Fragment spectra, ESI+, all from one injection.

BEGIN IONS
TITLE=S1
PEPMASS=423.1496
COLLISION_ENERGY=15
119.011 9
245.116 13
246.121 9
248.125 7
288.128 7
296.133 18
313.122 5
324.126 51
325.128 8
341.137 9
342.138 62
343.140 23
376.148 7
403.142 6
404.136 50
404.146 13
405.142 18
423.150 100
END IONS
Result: Candidate ion formulas, none certain: C21H22F3N2O4+, score 0.09. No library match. RT = 222 s

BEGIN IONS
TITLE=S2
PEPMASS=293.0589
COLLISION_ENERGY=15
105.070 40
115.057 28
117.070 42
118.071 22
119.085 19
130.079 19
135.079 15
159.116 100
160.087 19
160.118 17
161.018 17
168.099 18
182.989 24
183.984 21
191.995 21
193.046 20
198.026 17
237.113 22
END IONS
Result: Losses from the precursor: C5H8O4 to 161.018. Fragments with one fitting formula: 117.070 C9H9+, 105.070 C8H9+. No confident formula. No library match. RT = 194 s

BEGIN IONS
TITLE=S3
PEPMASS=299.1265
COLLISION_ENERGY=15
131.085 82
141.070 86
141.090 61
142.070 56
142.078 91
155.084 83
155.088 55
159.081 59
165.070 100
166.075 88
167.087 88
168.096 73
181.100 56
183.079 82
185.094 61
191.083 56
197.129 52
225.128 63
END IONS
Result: Ion formula probably C18H19O4+. A better scan would help confirm this. Much of the strong signal is not assigned to this ion. RT = 226 s

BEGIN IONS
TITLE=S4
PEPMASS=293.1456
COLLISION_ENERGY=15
115.056 20 C9H7+
117.068 11
118.072 12
128.060 15
140.003 11
145.098 24
146.105 11
151.049 16
164.053 14
169.087 14 C9H13O3+
194.118 11 C11H16NO2+ (loss of C2H6NNaO2)
203.108 10 C13H15O2+ (loss of H7N2NaO2)
248.123 12
249.158 12 C12H22N2NaO2+ (loss of CO2)
276.123 26 C13H19NNaO4+ (loss of NH3)
277.125 12
293.143 68
293.149 100 precursor
END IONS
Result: Ion C13H22N2NaO4+, likely [M+Na]+ of C13H22N2O4; structure open. This ion alone may not settle the call. Confidence 0.71. RT = 254 s

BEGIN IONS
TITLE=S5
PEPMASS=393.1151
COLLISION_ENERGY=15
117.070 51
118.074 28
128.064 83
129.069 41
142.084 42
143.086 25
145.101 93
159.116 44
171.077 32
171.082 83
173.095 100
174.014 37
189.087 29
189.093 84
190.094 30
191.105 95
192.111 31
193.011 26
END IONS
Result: Fragments with one fitting formula: 143.086 C11H11+. No confident formula. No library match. RT = 223 s

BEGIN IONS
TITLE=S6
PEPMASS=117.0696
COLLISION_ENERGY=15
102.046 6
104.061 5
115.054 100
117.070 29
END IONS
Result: Composition C9H9+; not identified further. May be an in-source fragment. RT = 237 s

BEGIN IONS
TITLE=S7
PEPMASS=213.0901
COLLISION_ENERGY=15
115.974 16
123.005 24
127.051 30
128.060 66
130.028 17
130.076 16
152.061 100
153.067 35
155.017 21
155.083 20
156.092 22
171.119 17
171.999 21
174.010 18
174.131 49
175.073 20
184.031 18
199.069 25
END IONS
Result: Ion formula probably C14H13O2+. Much of the strong signal is not assigned to this ion. RT = 189 s

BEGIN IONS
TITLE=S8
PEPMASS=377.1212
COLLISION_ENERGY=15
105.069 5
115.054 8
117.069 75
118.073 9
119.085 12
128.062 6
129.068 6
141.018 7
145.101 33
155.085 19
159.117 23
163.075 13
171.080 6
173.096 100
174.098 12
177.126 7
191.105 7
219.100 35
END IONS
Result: Fragments with one fitting formula: 159.117 C12H15+, 119.085 C9H11+, 115.054 C9H7+. Candidate ion formulas, none certain: C17H22NaO8+, score 0.20. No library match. RT = 230 s

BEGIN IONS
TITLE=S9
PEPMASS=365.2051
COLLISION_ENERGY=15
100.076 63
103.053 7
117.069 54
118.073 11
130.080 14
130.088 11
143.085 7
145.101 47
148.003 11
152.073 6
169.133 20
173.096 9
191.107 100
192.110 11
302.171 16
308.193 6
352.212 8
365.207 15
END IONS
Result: Fragments with one fitting formula: 145.101 C11H13+. No confident formula. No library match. RT = 176 s

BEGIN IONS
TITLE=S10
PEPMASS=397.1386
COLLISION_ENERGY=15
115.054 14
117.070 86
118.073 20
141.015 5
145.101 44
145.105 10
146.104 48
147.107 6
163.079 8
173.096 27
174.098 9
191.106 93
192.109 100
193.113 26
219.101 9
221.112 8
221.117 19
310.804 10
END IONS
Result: Fragments with one fitting formula: 117.070 C9H9+, 115.054 C9H7+. No confident formula. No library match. RT = 255 s

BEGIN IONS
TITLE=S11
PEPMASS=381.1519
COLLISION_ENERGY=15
105.069 7 C8H9+
117.070 49 C9H9+
118.073 7
119.085 39 C9H11+
120.089 4
131.085 7 C10H11+
141.018 5 C6H5O4+
143.087 4 C11H11+
159.116 100 C12H15+
160.118 9
173.063 5
177.127 22 C12H17O+
178.130 8
271.132 7 C17H19O3+
319.112 6
327.198 5
345.203 6
346.206 4
END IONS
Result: Ion C19H25O8+, likely [M+H]+ of C19H24O8; structure open. Confidence 0.72. RT = 246 s

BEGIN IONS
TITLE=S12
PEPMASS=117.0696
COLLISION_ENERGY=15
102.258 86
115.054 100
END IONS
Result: Ion formula probably C9H9+. May be an in-source fragment. RT = 211 s

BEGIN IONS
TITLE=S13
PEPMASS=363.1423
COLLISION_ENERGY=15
115.054 5 C9H7+
117.070 34 C9H9+
131.085 6 C10H11+
159.117 100 C12H15+
160.120 12
END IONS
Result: Composition C19H23O7+; not identified further. A better scan would help confirm this. Confidence 0.96. RT = 224 s

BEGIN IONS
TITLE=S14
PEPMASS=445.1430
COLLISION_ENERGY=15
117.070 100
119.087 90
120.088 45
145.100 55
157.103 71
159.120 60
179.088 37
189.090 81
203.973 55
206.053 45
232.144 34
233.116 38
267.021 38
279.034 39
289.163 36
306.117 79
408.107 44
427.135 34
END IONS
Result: Losses from the precursor: H2O to 427.135. Fragments with one fitting formula: 117.070 C9H9+. No confident formula. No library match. RT = 171 s

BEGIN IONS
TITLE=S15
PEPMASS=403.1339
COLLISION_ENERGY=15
106.120 7
117.070 18 C9H9+
125.959 7
132.922 8
151.877 10
159.115 25
168.176 7
216.795 7
245.018 10
245.114 100 C13H18NaO3+
246.115 17
269.147 12
277.258 7
334.337 7
354.302 11
363.276 10
365.777 7
403.133 16 precursor
END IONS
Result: Ion formula probably C19H24NaO8+. A better scan would help confirm this. Confidence 0.74. RT = 207 s

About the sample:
Acquired on: Waters SYNAPT G2-S
